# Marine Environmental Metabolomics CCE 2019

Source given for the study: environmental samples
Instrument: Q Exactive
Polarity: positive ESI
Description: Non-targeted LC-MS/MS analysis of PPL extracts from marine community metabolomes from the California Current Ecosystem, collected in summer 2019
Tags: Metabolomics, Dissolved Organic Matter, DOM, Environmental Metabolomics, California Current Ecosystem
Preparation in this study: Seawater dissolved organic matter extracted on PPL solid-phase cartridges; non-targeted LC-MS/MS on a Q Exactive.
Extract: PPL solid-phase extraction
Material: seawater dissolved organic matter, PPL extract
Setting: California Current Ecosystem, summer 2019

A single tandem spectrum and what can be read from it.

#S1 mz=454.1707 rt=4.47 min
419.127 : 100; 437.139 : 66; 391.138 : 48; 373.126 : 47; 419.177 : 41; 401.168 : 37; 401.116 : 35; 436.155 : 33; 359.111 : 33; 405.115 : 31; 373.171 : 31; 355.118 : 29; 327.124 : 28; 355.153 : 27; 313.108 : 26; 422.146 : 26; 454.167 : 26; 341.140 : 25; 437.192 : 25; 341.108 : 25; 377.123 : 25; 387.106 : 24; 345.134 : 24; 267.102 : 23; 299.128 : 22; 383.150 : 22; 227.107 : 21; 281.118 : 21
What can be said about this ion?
Tentative composition C21H28NO10+. Another ion of the same compound would help confirm this.
